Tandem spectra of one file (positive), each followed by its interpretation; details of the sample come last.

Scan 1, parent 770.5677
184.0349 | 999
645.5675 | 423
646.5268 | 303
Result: Ion formula probably C43H81NO8P+. Elutes at 18.2 min.

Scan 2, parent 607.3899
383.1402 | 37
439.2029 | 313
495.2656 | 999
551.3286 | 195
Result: Likely formula C38H55O4P ([M+H]+, ion C38H56O4P+). Class: Organic phosphoric acids and derivatives. Confidence 0.88. Elutes at 21.2 min.
Peak formulas, by exact mass: m/z 439.2029 C26H32O4P+; m/z 495.2656 C30H40O4P+; m/z 551.3286 C34H48O4P+ (C4H8 lost)
Candidates for C38H55O4P [M+H]+, with the chance of each: 16% CC(C)(C)c1ccc(OP(=O)(Oc2ccc(C(C)(C)C)cc2C(C)(C)C)Oc2ccc(C(C)(C)C)cc2C(C)(C)C)cc1 (in silico); 4% (2-tert-butylphenyl) bis(2,4-ditert-butylphenyl) phosphate, CC(C)(C)c1ccc(OP(=O)(Oc2ccccc2C(C)(C)C)Oc2ccc(C(C)(C)C)cc2C(C)(C)C)c(C(C)(C)C)c1; 80% other

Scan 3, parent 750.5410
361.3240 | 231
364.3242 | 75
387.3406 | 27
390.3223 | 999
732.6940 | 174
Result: Ion formula probably C43H77NO7P+. This scan alone may not settle the call. Elutes at 20.6 min.

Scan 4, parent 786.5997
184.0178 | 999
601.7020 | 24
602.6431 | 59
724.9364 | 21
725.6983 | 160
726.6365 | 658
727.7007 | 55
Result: Ion formula probably C44H85NO8P+. Some main peaks are unassigned, so the spectrum may be mixed. Elutes at 20.5 min.

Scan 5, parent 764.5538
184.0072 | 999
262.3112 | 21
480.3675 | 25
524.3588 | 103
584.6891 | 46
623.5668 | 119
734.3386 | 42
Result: Ion formula probably C44H79NO7P+. This scan alone may not settle the call. Confidence 0.75. Elutes at 18.4 min.

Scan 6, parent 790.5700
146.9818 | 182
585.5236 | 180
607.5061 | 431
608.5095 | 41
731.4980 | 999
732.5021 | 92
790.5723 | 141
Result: Likely formula C44H82NO7P ([M+Na]+, ion C44H82NNaO7P+). Class: Glycerophospholipids. Confidence 0.74. Elutes at 20.0 min.
Peak formulas, by exact mass: m/z 146.9818 C2H5NaO4P+; m/z 585.5236 C39H69O3+; m/z 731.4980 C41H73NaO7P+ (C3H9N lost); m/z 790.5723 C44H82NNaO7P+ precursor

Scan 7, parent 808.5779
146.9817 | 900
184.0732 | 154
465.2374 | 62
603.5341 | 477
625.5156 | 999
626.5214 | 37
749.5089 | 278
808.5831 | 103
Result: Composition C44H84NNaO8P+; not identified further. Class: Glycerophospholipids. Confidence 0.95. Elutes at 21.1 min.
Peak formulas, by exact mass: m/z 146.9817 C2H5NaO4P+; m/z 465.2374 C23H39NaO6P+; m/z 603.5341 C39H71O4+; m/z 749.5089 C41H75NaO8P+ (C3H9N lost); m/z 808.5831 C44H84NNaO8P+ precursor

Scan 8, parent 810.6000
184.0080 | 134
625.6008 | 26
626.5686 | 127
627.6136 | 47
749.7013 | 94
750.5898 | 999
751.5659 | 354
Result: Probably PC 38:4, C46H84NO8P, as [M+H]+. Confidence 0.80. Elutes at 21.0 min.
Peak formulas, by exact mass: m/z 626.5686 C38H76NO5+

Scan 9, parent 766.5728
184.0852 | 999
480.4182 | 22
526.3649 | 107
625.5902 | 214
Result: Ion formula probably C44H81NO7P+. Class: Glycerophospholipids. Confidence 0.74. Elutes at 19.7 min.
Peak formulas, by exact mass: m/z 526.3649 C29H53NO5P+; m/z 625.5902 C43H77O2+

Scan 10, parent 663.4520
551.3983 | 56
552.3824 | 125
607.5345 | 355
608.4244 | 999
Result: Composition C42H64O4P+; not identified further. This scan alone may not settle the call. Elutes at 21.2 min.

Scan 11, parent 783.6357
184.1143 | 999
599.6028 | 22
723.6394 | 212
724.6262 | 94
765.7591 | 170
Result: Ion formula probably C45H88N2O6P+. Some main peaks are unassigned, so the spectrum may be mixed. Elutes at 20.8 min.

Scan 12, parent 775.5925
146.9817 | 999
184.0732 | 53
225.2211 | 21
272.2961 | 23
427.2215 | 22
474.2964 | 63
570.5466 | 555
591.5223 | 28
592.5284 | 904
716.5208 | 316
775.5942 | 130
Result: Ion formula probably C42H84N2O8P+. This scan alone may not settle the call. Confidence 0.69. Elutes at 19.5 min.
Peak formulas, by exact mass: m/z 184.0732 C5H15NO4P+; m/z 474.2964 C24H45NO6P+; m/z 570.5466 C35H72NO4+; m/z 592.5284 C37H70NO4+; m/z 716.5208 C39H75NO8P+ (C3H9N lost); m/z 775.5942 C42H84N2O8P+ precursor

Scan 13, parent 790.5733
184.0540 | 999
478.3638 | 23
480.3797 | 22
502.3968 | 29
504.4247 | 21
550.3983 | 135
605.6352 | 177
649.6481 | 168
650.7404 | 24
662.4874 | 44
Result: Ion formula probably C46H81NO7P+. This scan alone may not settle the call. Elutes at 19.3 min.

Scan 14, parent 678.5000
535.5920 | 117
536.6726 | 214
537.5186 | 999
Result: Reads as inorganic or metal-containing ion. This scan alone may not settle the call. Confidence 0.78. Elutes at 18.2 min.

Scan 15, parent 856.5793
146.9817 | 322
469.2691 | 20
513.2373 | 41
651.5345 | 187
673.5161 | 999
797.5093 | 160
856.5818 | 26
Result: Tentatively the lipid PC 40:6 (C48H84NO8P, [M+Na]+). Confidence 0.61. Elutes at 20.3 min.
Peak formulas, by exact mass: m/z 146.9817 C2H5NaO4P+; m/z 513.2373 C27H39NaO6P+; m/z 651.5345 C43H71O4+; m/z 797.5093 C45H75NaO8P+ (C3H9N lost); m/z 856.5818 C48H84NNaO8P+ precursor

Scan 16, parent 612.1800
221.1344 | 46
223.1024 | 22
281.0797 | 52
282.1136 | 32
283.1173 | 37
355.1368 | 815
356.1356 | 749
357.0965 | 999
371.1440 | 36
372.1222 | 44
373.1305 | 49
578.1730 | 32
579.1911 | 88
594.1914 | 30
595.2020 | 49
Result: Reads as siloxane background ion. This scan alone may not settle the call. Confidence 0.93. Elutes at 20.5 min.

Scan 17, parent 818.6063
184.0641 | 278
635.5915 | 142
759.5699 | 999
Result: Ion formula probably C48H85NO7P+. This scan alone may not settle the call. Confidence 0.78. Elutes at 19.8 min.
Peak formulas, by exact mass: m/z 759.5699 C46H80O6P+ (C2H5NO lost)

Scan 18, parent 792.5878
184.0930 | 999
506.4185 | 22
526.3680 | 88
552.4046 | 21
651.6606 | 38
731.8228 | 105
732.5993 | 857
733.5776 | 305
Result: Ion formula probably C46H83NO7P+. Elutes at 20.0 min.

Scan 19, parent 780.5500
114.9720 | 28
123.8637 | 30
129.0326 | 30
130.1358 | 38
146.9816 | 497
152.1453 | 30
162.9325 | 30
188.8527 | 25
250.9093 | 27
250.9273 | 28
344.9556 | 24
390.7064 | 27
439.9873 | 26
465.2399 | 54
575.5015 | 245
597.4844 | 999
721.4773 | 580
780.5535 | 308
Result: Likely formula C42H80NO8P ([M+Na]+, ion C42H80NNaO8P+). Class: Glycerophospholipids. Confidence 0.82. Elutes at 19.0 min.
Peak formulas, by exact mass: m/z 146.9816 C2H5NaO4P+; m/z 721.4773 C39H71NaO8P+ (C3H9N lost); m/z 780.5535 C42H80NNaO8P+ precursor

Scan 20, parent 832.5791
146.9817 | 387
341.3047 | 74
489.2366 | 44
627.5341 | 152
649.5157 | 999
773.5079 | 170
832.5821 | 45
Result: Tentatively the lipid PC 38:4 (C46H84NO8P, [M+Na]+). Confidence 0.50. Elutes at 20.7 min.
Peak formulas, by exact mass: m/z 146.9817 C2H5NaO4P+; m/z 341.3047 C21H41O3+; m/z 489.2366 C25H39NaO6P+; m/z 627.5341 C41H71O4+; m/z 773.5079 C43H75NaO8P+ (C3H9N lost); m/z 832.5821 C46H84NNaO8P+ precursor

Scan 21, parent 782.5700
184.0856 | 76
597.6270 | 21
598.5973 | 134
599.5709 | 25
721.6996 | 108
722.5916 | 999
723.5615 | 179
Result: Ion formula probably C44H81NO8P+. Elutes at 19.2 min.

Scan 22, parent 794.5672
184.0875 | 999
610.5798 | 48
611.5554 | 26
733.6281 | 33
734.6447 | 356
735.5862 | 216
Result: Ion formula probably C45H81NO8P+. Elutes at 18.2 min.

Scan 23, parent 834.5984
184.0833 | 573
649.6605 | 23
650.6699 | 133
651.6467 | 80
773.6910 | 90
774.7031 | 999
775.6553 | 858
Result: Ion formula probably C48H85NO8P+. Some main peaks are unassigned, so the spectrum may be mixed. Elutes at 19.8 min.

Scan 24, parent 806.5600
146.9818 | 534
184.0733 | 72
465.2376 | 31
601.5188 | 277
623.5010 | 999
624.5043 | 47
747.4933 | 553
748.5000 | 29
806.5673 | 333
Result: Ion formula probably C44H82NNaO8P+. Class: Glycerophospholipids. Confidence 0.74. Elutes at 19.2 min.
Peak formulas, by exact mass: m/z 146.9818 C2H5NaO4P+; m/z 601.5188 C39H69O4+; m/z 747.4933 C41H73NaO8P+ (C3H9N lost); m/z 806.5673 C44H82NNaO8P+ precursor

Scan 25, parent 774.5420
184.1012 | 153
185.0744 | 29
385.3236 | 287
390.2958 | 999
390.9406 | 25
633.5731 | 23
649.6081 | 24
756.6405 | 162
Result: Ion formula probably C45H77NO7P+. This scan alone may not settle the call. Elutes at 19.9 min.

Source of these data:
Mass spectrometer: LTQ Velos ETD
Sample: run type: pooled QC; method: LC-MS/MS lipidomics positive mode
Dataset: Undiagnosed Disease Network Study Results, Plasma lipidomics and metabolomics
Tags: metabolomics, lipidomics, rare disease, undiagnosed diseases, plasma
